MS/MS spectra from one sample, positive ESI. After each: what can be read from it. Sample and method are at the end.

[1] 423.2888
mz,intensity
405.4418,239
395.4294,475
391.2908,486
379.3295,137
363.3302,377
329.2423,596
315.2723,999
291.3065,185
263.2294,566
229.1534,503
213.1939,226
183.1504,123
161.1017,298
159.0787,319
Best ion formula, uncertain: C28H39O3+. This scan alone may not settle the call. Much of the strong signal is not assigned to this ion. Observed at 6196 s. Energy setting: 35.

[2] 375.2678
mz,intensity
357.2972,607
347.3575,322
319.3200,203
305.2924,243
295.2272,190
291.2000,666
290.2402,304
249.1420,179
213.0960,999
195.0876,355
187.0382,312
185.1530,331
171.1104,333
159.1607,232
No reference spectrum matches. No formula scored well. Small ions: 159.1607 C7H19N4+. Observed at 6250 s. Energy setting: 35.

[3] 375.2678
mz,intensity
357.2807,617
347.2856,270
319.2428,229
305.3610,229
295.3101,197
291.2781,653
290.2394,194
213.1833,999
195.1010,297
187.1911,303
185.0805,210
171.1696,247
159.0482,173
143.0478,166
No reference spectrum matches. No formula scored well. Precursor loses SO3 to 295.3101. Observed at 6238 s. Energy setting: 35.

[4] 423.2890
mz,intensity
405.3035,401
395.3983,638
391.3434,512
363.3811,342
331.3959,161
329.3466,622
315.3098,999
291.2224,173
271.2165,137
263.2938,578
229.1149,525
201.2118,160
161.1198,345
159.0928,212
Best ion formula, uncertain: C28H39O3+. This scan alone may not settle the call. Much of the strong signal is not assigned to this ion. Observed at 6200 s. Energy setting: 35.

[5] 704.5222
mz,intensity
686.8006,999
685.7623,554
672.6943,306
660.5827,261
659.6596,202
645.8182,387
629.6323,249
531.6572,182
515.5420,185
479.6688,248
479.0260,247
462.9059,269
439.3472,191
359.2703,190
Best ion formula, uncertain: C38H75NO8P+. Observed at 6219 s. Energy setting: 35.

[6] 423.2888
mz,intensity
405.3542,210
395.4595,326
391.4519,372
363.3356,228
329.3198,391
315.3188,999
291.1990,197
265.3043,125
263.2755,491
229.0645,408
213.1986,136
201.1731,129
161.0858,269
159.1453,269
Best ion formula, uncertain: C28H39O3+. This scan alone may not settle the call. Much of the strong signal is not assigned to this ion. Observed at 6192 s. Energy setting: 35.

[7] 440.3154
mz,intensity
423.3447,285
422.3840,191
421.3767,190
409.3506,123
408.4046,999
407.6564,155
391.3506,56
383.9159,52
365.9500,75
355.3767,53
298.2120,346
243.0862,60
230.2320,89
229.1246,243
Best ion formula, uncertain: C28H42NO3+. Much of the strong signal is not assigned to this ion. Observed at 6191 s. Energy setting: 35.

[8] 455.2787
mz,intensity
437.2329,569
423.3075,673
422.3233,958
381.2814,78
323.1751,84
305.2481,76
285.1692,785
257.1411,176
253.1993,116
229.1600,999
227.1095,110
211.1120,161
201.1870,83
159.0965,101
Best ion formula, uncertain: C28H39O5+. Much of the strong signal is not assigned to this ion. Observed at 6225 s. Energy setting: 35.

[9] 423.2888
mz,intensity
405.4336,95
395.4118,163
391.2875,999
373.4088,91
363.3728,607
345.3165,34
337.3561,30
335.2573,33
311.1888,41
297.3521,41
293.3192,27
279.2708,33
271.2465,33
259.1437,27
Best ion formula, uncertain: C28H39O3+. This scan alone may not settle the call. Much of the strong signal is not assigned to this ion. Observed at 6250 s. Energy setting: 35.

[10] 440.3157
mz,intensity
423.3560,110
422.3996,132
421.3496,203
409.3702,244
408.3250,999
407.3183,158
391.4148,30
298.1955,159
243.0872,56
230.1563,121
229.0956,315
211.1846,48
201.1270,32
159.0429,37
Best ion formula, uncertain: C28H42NO3+. Observed at 6197 s. Energy setting: 35.

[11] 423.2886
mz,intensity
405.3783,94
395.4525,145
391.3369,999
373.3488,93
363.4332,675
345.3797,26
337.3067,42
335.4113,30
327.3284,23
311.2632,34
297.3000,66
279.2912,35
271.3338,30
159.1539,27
Best ion formula, uncertain: C28H39O3+. This scan alone may not settle the call. Much of the strong signal is not assigned to this ion. Observed at 6253 s. Energy setting: 35.

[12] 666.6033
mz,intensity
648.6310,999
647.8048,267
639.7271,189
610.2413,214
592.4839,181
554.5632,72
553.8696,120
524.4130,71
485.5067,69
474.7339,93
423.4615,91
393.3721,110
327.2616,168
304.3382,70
Best ion formula, uncertain: C41H80NO5+. This scan alone may not settle the call. Much of the strong signal is not assigned to this ion. Observed at 6189 s. Energy setting: 35.

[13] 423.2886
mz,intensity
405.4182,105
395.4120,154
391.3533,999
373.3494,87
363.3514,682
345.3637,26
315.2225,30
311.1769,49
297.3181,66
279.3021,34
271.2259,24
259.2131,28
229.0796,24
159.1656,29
Best ion formula, uncertain: C28H39O3+. This scan alone may not settle the call. Much of the strong signal is not assigned to this ion. Observed at 6252 s. Energy setting: 35.

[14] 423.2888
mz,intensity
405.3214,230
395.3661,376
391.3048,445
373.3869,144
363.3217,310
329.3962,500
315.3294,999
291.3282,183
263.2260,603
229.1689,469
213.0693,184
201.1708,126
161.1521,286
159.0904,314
Best ion formula, uncertain: C28H39O3+. This scan alone may not settle the call. Much of the strong signal is not assigned to this ion. Observed at 6195 s. Energy setting: 35.

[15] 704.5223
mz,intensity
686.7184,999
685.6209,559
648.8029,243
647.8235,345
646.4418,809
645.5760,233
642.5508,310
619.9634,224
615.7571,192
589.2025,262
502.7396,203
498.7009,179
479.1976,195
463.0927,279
Best ion formula, uncertain: C38H75NO8P+. Observed at 6222 s. Energy setting: 35.

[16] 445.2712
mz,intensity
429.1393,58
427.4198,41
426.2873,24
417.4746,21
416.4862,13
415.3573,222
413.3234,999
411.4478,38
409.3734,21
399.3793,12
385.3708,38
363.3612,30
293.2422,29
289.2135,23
Best ion formula, uncertain: C28H38NaO3+. Another ion of the same compound would help confirm this. Much of the strong signal is not assigned to this ion. Observed at 6196 s. Energy setting: 35.

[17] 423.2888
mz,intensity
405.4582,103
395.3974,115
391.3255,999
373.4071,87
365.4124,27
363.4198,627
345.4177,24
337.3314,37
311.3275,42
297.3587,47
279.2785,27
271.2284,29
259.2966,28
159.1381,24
Best ion formula, uncertain: C28H39O3+. This scan alone may not settle the call. Much of the strong signal is not assigned to this ion. Observed at 6247 s. Energy setting: 35.

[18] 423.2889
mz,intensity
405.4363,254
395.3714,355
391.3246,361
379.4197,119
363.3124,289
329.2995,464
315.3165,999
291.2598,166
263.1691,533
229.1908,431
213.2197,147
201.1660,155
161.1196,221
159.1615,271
Best ion formula, uncertain: C28H39O3+. This scan alone may not settle the call. Much of the strong signal is not assigned to this ion. Observed at 6190 s. Energy setting: 35.

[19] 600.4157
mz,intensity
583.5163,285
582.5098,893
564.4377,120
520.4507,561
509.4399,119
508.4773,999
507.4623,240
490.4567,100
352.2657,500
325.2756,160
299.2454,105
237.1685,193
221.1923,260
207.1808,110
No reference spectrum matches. No formula scored well. Precursor loses HCl to 564.4377, HPO3 to 520.4507. Observed at 6216 s. Energy setting: 35.

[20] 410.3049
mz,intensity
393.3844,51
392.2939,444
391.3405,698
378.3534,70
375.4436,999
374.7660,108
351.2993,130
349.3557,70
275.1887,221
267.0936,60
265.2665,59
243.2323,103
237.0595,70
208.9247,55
Best ion formula, uncertain: C27H40NO2+. Much of the strong signal is not assigned to this ion. Observed at 6240 s. Energy setting: 35.

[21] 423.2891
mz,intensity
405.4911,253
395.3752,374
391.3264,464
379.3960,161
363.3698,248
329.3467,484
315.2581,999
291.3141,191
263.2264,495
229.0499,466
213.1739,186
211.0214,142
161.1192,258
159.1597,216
Best ion formula, uncertain: C28H39O3+. This scan alone may not settle the call. Much of the strong signal is not assigned to this ion. Observed at 6198 s. Energy setting: 35.

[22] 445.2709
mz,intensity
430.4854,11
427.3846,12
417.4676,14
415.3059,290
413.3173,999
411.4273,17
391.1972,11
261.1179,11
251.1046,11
Best ion formula, uncertain: C28H38NaO3+. Another ion of the same compound would help confirm this. Much of the strong signal is not assigned to this ion. Observed at 6251 s. Energy setting: 35.

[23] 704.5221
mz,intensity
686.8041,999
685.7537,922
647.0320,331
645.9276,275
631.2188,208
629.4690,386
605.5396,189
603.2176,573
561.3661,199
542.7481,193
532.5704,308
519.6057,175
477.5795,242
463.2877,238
Best ion formula, uncertain: C38H75NO8P+. Observed at 6202 s. Energy setting: 35.

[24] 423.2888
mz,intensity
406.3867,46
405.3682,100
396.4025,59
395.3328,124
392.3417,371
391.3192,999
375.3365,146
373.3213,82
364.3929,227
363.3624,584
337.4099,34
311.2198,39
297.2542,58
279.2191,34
Best ion formula, uncertain: C28H39O3+. This scan alone may not settle the call. Much of the strong signal is not assigned to this ion. Observed at 6251 s. Energy setting: 35.

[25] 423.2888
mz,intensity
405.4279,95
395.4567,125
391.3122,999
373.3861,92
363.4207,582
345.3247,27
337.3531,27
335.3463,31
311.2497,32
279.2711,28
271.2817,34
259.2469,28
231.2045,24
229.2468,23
Best ion formula, uncertain: C28H39O3+. This scan alone may not settle the call. Much of the strong signal is not assigned to this ion. Observed at 6248 s. Energy setting: 35.

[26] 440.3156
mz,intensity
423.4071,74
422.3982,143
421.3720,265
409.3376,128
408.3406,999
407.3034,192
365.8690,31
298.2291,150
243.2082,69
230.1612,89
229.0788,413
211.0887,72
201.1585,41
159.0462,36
Best ion formula, uncertain: C28H42NO3+. Much of the strong signal is not assigned to this ion. Observed at 6195 s. Energy setting: 35.

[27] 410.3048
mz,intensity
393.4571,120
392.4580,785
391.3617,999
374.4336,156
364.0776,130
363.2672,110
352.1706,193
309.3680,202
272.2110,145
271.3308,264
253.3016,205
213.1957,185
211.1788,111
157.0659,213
Best ion formula, uncertain: C27H40NO2+. Much of the strong signal is not assigned to this ion. Observed at 6249 s. Energy setting: 35.

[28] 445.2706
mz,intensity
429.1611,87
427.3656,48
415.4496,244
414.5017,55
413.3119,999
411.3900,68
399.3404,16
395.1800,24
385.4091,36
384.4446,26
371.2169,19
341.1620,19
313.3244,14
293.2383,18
Best ion formula, uncertain: C28H38NaO3+. Another ion of the same compound would help confirm this. Much of the strong signal is not assigned to this ion. Observed at 6197 s. Energy setting: 35.

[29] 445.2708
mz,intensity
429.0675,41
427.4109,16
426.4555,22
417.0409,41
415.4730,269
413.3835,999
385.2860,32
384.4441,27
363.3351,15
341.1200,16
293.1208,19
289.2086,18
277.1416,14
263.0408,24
Best ion formula, uncertain: C28H38NaO3+. Another ion of the same compound would help confirm this. Much of the strong signal is not assigned to this ion. Observed at 6194 s. Energy setting: 35.

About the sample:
Listed for the study as a whole: Petroselinum crispum, blank sample
Mass spectrometer: LTQ-FT (Thermo Fisher Scientific)
This injection: tissue: root; cultivar: Paramount; treatment: cultivation shelf grown
Title: LC-MS analysis of parsley
